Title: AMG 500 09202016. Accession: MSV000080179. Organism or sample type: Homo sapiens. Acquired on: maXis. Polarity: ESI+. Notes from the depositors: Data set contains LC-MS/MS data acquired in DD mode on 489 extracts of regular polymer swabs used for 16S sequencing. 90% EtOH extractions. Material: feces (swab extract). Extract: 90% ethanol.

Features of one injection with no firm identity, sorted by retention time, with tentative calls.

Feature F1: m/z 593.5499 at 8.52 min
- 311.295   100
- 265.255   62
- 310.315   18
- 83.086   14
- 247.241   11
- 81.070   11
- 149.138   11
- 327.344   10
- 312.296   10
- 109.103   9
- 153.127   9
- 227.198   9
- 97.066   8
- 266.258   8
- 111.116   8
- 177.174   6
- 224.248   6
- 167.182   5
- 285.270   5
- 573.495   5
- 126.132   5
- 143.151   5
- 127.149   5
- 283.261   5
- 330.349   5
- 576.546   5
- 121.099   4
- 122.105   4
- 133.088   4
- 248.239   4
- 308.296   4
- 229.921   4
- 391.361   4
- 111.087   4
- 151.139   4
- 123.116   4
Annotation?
Tentative composition C38H73O4+. This scan alone may not settle the call. (p = 0.79).
Assigned peaks: 81.070: C6H9+; 83.086: C6H11+; 111.116: C8H15+; 127.149: C9H19+; 153.127: C10H17O+; 247.241: C18H31+; 283.261: C18H35O2+; 311.295: C20H39O2+

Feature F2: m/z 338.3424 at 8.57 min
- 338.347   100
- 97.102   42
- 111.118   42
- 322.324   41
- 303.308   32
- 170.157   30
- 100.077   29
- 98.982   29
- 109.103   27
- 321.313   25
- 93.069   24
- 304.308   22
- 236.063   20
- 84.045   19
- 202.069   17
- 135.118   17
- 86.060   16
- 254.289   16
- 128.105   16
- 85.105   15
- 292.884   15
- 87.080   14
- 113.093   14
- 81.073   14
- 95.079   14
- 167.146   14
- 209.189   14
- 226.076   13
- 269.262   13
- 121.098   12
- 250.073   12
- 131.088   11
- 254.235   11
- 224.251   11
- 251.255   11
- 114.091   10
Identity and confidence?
Tentative formulas, best first: C22H44NO+ (38% of fragment height). If right, neutral C22H43NO, [M+H]+. If C22H44NO+: fragment formulas: 321.313 C22H41O+, 209.189 C14H25O+, 114.091 C6H12NO+, 111.118 C8H15+, 97.102 C7H13+, 93.069 C7H9+, 87.080 C5H11O+, 86.060 C4H8NO+, 84.045 C4H6NO+.

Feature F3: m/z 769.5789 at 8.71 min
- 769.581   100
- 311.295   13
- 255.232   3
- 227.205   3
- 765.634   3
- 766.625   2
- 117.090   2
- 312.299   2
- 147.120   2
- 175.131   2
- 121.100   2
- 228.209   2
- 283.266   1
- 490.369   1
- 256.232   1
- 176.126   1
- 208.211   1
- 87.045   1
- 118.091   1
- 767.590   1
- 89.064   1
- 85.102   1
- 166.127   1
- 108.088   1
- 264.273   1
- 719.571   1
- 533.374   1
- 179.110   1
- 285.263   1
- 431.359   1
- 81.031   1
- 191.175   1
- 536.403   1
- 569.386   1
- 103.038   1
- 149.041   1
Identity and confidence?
Fragments with one fitting formula: 103.038 C4H7O3+, 87.045 C4H7O2+, 85.102 C6H13+.

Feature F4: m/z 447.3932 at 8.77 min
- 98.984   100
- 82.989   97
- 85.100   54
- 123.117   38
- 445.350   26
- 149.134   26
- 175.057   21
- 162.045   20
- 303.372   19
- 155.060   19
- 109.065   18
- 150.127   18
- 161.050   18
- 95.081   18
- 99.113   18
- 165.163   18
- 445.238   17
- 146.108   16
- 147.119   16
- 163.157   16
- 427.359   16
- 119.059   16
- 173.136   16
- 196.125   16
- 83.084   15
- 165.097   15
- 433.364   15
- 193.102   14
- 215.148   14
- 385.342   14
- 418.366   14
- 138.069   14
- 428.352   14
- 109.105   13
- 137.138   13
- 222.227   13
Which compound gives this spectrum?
Fragments with one fitting formula: 165.163 C12H21+, 150.127 C10H16N+, 123.117 C9H15+, 85.100 C6H13+, 83.084 C6H11+.

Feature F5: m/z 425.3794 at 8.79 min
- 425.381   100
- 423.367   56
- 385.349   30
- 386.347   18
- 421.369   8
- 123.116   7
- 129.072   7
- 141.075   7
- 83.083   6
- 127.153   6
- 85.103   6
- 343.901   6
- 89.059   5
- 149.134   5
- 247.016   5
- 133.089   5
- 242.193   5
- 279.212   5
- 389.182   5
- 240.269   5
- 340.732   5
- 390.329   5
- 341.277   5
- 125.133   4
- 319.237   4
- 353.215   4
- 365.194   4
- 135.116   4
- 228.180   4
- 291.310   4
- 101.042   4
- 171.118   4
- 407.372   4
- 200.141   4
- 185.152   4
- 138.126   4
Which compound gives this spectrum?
Fragments with one fitting formula: 171.118 C13H15+, 135.116 C10H15+, 125.133 C9H17+, 89.059 C4H9O2+.

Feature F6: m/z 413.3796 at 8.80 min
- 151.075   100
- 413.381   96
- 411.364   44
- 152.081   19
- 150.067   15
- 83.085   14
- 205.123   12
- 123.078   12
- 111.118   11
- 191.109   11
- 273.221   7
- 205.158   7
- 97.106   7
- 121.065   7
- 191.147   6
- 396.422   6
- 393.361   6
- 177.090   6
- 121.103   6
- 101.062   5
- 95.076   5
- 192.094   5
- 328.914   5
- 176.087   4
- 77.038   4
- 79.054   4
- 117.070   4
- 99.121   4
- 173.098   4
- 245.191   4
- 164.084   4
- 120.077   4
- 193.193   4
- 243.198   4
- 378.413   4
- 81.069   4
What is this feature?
Fragments with one fitting formula: 152.081 C7H10N3O+, 83.085 C6H11+.

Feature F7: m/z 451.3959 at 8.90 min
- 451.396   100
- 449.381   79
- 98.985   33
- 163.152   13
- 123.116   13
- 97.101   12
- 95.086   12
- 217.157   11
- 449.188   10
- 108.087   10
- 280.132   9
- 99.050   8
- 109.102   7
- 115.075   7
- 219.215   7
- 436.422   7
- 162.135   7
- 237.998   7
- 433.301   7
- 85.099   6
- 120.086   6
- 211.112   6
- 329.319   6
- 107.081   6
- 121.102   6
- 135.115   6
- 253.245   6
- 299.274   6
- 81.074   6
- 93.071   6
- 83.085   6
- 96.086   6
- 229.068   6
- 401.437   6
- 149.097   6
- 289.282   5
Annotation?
Fragments with one fitting formula: 123.116 C9H15+, 121.102 C9H13+, 109.102 C8H13+, 97.101 C7H13+, 95.086 C7H11+, 93.071 C7H9+, 83.085 C6H11+.

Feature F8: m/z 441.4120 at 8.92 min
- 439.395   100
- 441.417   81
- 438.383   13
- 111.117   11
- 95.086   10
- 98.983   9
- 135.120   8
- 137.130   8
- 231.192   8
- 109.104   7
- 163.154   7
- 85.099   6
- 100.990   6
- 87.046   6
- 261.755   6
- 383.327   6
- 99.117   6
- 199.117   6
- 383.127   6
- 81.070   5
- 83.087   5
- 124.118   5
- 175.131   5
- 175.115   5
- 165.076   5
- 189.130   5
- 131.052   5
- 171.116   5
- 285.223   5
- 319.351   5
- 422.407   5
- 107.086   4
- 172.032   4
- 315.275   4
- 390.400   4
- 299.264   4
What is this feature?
Fragments with one fitting formula: 111.117 C8H15+, 99.117 C7H15+, 95.086 C7H11+, 81.070 C6H9+.

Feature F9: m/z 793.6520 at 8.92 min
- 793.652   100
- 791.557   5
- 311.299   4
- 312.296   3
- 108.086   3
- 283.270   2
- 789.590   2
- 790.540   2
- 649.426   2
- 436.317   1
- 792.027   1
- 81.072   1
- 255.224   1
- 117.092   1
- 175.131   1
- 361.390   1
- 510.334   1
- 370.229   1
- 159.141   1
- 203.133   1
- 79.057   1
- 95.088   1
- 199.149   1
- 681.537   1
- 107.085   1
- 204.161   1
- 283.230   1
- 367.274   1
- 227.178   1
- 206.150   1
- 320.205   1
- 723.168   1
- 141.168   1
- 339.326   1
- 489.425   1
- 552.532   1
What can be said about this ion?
Fragments with one fitting formula: 117.092 C6H13O2+, 107.085 C8H11+.

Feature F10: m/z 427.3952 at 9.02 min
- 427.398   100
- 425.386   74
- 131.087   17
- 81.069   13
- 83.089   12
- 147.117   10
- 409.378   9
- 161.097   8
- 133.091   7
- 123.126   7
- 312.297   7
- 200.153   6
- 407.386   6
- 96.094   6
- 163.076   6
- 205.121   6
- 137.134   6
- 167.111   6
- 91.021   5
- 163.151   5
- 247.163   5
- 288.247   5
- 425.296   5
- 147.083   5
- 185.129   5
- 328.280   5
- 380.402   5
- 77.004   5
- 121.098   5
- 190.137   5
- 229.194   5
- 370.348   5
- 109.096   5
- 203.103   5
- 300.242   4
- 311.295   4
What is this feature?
Fragments with one fitting formula: 147.117 C11H15+, 81.069 C6H9+.

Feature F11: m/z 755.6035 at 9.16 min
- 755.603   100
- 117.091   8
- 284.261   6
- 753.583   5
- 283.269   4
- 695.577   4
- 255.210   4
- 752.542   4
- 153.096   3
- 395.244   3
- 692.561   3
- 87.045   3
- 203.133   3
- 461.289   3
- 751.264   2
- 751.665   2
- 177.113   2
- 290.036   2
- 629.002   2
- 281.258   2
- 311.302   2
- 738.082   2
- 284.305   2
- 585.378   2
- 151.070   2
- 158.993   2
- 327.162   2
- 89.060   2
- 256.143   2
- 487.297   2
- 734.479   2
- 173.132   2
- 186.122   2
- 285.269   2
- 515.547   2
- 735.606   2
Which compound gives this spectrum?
Fragments with one fitting formula: 173.132 C13H17+, 89.060 C4H9O2+, 87.045 C4H7O2+.

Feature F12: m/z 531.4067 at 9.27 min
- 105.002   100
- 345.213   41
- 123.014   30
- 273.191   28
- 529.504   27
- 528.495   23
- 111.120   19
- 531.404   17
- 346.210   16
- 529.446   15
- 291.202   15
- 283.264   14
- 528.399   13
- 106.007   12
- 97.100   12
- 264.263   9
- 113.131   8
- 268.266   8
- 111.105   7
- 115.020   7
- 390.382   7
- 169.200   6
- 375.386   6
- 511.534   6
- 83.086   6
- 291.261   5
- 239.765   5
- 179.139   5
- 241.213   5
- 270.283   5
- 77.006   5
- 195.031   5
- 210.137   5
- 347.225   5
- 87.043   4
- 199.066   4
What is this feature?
Tentative composition C30H59O5S+. This scan alone may not settle the call.

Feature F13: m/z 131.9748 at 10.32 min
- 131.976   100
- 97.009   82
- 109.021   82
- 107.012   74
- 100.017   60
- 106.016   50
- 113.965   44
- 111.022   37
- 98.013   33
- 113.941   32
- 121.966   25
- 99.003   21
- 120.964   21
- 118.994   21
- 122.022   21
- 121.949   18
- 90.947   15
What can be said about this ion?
Reads as iron adduct ion (FeC2H6NO2+). This scan alone may not settle the call. (p = 0.89)

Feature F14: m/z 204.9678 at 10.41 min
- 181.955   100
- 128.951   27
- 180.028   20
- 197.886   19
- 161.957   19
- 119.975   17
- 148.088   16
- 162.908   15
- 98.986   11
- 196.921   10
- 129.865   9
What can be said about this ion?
Reads as inorganic or metal-containing ion. This scan alone may not settle the call. (p = 0.71)

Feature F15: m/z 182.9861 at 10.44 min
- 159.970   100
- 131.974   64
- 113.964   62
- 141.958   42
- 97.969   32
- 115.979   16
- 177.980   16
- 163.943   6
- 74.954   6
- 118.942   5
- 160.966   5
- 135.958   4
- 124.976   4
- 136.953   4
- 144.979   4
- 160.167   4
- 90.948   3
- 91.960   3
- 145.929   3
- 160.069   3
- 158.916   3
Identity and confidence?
Reads as inorganic or metal-containing ion. (p = 0.80)
